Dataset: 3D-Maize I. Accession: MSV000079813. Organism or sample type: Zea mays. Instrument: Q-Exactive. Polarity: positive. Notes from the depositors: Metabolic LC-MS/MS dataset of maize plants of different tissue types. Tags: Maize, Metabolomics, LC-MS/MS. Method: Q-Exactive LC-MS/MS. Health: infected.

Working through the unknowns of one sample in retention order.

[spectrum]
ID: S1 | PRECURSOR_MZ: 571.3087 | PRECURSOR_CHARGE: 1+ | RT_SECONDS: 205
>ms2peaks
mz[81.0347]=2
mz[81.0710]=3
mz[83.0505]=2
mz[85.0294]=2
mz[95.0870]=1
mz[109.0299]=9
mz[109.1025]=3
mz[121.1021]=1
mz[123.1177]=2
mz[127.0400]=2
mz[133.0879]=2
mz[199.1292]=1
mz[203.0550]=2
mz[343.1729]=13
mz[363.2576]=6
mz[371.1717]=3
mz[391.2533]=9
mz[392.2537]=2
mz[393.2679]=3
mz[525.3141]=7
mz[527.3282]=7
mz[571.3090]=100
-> By mass alone: 127.0400 C6H7O3+, 123.1177 C9H15+, 121.1021 C9H13+.

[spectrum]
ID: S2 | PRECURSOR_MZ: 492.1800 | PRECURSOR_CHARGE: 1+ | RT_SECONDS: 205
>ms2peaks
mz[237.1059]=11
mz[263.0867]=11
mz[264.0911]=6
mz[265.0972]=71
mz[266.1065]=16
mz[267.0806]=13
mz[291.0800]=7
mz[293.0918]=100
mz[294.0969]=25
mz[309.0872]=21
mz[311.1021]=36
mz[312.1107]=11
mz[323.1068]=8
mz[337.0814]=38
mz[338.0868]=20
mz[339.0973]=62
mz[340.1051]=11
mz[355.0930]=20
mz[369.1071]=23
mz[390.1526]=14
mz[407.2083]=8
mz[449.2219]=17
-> Ion formula probably C26H26N3O7+.
Assigned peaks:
  265.0972 C16H13N2O2+
  266.1065 C16H14N2O2+•
  267.0806 C20H11O+
  293.0918 C17H13N2O3+
  309.0872 C17H13N2O4+
  311.1021 C17H15N2O4+
  312.1107 C17H16N2O4+•
  323.1068 C23H15O2+
  337.0814 C18H13N2O5+
  339.0973 C18H15N2O5+
  340.1051 C18H16N2O5+•
  355.0930 C18H15N2O6+

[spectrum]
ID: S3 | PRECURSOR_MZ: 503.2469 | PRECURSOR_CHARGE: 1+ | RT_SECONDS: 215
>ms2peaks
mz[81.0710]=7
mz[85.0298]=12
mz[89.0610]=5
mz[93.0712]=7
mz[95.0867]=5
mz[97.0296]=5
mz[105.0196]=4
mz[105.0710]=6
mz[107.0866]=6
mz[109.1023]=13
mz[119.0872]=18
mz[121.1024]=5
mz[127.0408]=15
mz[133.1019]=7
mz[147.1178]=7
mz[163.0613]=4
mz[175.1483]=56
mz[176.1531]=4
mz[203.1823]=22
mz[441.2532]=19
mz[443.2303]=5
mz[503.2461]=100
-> Ion formula probably C20H35N6O9+. This spectrum alone may not be enough to confirm it.
Assigned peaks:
  81.0710 C6H9+
  95.0867 C7H11+
  97.0296 C5H5O2+
  105.0196 C4HN4+
  105.0710 C8H9+
  107.0866 C8H11+
  109.1023 C8H13+
  121.1024 C9H13+
  133.1019 C10H13+
  147.1178 C11H15+
  175.1483 C13H19+
  503.2461 C20H35N6O9+ precursor
